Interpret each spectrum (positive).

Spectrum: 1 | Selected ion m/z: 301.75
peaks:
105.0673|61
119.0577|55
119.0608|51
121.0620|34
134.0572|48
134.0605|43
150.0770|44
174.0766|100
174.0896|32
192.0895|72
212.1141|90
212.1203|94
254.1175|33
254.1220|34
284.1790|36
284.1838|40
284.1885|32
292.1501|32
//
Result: No annotation. Retention time: 7.0 min.

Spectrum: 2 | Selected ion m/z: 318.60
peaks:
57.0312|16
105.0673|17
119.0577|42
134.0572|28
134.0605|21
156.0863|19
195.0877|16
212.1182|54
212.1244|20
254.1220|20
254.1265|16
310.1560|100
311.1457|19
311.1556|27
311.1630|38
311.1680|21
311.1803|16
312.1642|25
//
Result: No annotation. Retention time: 7.0 min.

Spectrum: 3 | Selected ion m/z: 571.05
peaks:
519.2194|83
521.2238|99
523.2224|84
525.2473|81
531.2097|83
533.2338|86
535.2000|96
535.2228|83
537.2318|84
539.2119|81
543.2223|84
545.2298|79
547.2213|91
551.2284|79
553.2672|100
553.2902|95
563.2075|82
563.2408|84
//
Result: Likely inorganic or metal-containing ion. A better scan would help confirm this. Confidence 0.78. Retention time: 7.0 min.

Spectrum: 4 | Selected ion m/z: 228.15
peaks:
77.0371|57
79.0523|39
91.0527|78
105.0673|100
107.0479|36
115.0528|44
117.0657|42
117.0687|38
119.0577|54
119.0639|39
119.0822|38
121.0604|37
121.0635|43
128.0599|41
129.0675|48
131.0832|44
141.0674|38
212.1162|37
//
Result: No annotation. Retention time: 7.0 min.

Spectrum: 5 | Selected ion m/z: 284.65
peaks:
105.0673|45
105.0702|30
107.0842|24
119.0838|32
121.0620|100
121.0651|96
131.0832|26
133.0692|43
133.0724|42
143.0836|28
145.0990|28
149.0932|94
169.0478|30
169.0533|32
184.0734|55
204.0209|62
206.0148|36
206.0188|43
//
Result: No annotation. Retention time: 7.0 min.

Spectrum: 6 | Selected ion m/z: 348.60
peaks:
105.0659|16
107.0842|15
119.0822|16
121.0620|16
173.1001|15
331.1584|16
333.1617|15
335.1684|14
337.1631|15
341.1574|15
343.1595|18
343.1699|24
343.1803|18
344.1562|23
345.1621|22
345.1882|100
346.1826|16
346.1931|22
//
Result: Fragments with one fitting formula: 105.0659 C3H9N2O2+. Retention time: 7.0 min.

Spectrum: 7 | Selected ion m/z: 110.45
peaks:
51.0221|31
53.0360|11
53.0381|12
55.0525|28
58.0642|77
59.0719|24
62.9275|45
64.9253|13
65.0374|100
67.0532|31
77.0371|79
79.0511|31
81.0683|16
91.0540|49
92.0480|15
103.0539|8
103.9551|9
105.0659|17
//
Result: Unassigned. Retention time: 7.0 min.

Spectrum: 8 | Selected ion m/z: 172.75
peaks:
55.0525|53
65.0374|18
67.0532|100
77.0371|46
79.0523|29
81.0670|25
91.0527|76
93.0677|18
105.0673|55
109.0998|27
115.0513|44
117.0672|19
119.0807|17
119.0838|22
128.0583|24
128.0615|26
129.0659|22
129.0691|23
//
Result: Unknown. Retention time: 7.0 min.

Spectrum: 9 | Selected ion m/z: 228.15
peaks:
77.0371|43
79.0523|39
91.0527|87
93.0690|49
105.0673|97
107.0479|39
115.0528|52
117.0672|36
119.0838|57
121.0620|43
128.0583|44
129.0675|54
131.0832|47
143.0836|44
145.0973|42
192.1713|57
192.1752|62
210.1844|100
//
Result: No confident match or formula. Retention time: 7.0 min.

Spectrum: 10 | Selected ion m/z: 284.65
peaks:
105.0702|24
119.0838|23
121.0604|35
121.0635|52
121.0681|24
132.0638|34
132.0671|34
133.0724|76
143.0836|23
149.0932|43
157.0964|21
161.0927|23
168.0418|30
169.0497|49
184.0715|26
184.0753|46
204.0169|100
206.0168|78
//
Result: Unknown. Retention time: 7.0 min.

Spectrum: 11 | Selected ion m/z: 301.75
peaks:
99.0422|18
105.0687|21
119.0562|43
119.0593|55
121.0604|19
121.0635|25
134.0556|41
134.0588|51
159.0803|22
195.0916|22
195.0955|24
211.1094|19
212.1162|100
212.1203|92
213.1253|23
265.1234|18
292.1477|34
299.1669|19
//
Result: Unknown. Retention time: 7.0 min.

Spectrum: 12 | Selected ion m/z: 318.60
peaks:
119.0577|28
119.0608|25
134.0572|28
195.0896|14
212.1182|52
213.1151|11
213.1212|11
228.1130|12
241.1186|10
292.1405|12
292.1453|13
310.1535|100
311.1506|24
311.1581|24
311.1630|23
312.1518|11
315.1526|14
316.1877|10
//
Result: Unknown. Retention time: 7.0 min.

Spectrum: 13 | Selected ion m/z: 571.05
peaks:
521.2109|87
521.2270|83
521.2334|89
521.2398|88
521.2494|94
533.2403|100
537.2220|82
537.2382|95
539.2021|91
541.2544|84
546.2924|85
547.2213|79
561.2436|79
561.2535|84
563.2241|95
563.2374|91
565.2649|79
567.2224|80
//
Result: Likely inorganic or metal-containing ion. A better scan would help confirm this. Confidence 0.78. Retention time: 7.0 min.

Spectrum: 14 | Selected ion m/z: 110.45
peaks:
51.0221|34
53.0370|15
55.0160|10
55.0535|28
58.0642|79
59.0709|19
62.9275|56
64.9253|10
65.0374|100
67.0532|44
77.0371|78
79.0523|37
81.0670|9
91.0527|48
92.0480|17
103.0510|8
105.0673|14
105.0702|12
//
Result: Unassigned. Retention time: 7.0 min.

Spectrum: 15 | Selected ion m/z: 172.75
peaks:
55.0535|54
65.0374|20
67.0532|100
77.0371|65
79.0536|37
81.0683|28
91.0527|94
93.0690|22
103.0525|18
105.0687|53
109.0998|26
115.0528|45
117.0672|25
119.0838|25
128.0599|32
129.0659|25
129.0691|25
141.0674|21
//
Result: Not annotated. Retention time: 7.0 min.

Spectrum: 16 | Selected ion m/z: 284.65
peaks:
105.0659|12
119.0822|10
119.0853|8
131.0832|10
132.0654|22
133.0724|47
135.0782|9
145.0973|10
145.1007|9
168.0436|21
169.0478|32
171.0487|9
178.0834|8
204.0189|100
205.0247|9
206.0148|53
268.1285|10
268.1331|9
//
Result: Unassigned. Retention time: 7.0 min.

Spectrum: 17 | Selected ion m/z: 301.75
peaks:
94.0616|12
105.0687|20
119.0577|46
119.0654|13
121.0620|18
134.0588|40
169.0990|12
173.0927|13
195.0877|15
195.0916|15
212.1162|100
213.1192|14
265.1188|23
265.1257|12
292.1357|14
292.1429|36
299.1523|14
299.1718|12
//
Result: Unassigned. Retention time: 7.1 min.

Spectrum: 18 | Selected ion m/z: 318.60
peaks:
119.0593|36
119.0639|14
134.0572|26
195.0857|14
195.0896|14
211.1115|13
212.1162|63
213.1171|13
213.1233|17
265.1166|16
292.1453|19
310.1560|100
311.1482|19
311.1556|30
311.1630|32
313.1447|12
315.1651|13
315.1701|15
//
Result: No annotation. Retention time: 7.1 min.

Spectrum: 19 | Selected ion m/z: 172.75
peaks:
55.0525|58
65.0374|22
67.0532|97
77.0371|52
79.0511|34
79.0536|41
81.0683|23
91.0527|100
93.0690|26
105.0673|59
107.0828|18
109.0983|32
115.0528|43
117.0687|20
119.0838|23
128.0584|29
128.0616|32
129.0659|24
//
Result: Unassigned. Retention time: 7.1 min.

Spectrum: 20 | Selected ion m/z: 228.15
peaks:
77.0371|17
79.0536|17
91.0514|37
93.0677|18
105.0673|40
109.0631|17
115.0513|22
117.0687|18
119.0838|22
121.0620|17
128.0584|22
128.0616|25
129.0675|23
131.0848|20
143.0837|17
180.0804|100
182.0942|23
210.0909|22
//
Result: No confident match or formula. Retention time: 7.1 min.

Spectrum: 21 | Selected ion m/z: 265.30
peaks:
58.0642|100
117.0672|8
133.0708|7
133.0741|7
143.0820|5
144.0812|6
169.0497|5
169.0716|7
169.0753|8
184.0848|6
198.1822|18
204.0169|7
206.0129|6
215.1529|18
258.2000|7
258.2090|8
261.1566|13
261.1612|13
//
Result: No annotation. Retention time: 7.1 min.

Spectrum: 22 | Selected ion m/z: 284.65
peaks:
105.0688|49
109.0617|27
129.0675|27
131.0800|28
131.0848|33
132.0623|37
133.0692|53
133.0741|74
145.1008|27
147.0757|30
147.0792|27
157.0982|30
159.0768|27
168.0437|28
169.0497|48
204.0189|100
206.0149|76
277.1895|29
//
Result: Not annotated. Retention time: 7.1 min.

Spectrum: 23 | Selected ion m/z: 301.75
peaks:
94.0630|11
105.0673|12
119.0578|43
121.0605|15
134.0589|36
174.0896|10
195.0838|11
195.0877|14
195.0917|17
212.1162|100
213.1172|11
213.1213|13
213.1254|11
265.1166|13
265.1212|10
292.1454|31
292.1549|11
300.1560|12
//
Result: Unassigned. Retention time: 7.1 min.

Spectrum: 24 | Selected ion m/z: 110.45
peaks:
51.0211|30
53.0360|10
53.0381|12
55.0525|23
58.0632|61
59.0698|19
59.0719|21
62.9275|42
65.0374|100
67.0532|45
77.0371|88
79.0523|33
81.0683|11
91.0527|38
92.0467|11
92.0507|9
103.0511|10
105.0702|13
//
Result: Unassigned. Retention time: 7.1 min.

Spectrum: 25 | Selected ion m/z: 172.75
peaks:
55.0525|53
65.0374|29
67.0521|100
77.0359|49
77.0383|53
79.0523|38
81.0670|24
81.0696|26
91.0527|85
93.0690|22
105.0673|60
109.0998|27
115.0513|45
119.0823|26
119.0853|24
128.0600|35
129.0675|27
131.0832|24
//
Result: Unassigned. Retention time: 7.1 min.

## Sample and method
Study organism: Water
Material: river water passive sampler extract
Method: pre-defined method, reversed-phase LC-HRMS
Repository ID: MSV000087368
